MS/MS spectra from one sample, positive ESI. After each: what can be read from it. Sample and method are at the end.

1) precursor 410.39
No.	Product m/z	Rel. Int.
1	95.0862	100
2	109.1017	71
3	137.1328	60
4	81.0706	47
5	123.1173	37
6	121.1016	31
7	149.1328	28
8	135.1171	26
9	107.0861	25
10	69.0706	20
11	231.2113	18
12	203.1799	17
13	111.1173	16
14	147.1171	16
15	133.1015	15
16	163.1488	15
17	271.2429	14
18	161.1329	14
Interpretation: By mass alone: 163.1488 C12H19+, 161.1329 C12H17+, 149.1328 C11H17+, 137.1328 C10H17+, 123.1173 C9H15+, 111.1173 C8H15+, 109.1017 C8H13+, 107.0861 C8H11+, 95.0862 C7H11+, 81.0706 C6H9+, 69.0706 C5H9+. Observed at 10.1 min.

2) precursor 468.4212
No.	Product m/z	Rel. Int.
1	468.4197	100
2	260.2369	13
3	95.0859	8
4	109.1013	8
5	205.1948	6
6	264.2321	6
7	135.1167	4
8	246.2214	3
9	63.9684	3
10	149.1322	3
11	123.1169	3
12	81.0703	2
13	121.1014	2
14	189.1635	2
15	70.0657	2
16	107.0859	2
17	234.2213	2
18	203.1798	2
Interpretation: By mass alone: 149.1322 C11H17+, 123.1169 C9H15+, 109.1013 C8H13+, 107.0859 C8H11+, 95.0859 C7H11+, 81.0703 C6H9+, 70.0657 C4H8N+. Observed at 10.1 min.

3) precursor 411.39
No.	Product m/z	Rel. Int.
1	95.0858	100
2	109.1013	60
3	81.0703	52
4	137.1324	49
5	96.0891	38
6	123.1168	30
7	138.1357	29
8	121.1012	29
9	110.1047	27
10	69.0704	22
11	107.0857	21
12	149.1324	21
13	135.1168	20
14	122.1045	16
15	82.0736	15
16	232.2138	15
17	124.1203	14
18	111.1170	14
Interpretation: Tentative composition C30H49+. The selected precursor is its M+2 isotope peak. (p = 0.70). Observed at 10.1 min.

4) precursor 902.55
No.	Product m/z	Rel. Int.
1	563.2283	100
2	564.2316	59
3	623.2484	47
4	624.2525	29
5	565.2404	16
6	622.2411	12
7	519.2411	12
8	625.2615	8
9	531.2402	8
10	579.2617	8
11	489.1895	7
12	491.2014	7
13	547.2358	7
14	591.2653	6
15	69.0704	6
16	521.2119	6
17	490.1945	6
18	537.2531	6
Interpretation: Tentative composition C55H73N4O7+. The selected precursor is its M+1 isotope peak. (p = 0.60). Observed at 10.1 min.

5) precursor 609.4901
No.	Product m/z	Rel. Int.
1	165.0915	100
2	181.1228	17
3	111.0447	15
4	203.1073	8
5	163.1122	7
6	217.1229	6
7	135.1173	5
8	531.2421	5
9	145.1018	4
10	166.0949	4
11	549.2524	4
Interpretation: No confident match or formula. Observed at 10.1 min.

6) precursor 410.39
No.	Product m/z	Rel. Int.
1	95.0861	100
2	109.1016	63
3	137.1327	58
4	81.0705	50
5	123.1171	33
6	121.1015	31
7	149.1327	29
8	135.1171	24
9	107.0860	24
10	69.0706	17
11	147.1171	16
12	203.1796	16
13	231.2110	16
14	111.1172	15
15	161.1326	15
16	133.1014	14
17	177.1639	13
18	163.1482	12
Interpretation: By mass alone: 163.1482 C12H19+, 161.1326 C12H17+, 149.1327 C11H17+, 137.1327 C10H17+, 123.1171 C9H15+, 111.1172 C8H15+, 109.1016 C8H13+, 107.0860 C8H11+, 95.0861 C7H11+, 81.0705 C6H9+, 69.0706 C5H9+. Observed at 10.1 min.

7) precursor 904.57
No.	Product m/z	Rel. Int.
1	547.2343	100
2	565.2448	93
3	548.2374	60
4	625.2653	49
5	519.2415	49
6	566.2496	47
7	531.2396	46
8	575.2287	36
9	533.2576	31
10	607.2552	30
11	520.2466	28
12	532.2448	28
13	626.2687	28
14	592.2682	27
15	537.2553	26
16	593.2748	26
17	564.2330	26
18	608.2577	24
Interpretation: Tentative composition C55H75N4O7+. The selected precursor is its M+1 isotope peak. (p = 0.68). Observed at 10.1 min.

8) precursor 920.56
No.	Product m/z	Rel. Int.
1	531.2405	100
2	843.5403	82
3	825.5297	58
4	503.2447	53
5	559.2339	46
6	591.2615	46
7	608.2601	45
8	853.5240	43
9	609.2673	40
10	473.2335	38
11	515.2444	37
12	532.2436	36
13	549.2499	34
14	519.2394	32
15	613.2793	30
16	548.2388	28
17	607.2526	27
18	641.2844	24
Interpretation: Ion C55H75N4O8+, likely [M+H]+ of C55H74N4O8; structure open. The selected precursor is its M+1 isotope peak. (p = 0.72). Observed at 10.2 min.

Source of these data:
Organism: Euphorbiaceae
Mass spectrometer: Q-Exactive Plus
Preparation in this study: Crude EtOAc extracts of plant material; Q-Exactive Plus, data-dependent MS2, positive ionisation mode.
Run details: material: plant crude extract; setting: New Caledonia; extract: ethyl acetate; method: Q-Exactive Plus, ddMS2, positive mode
Title: New Caledonian Euphorbiaceae part1
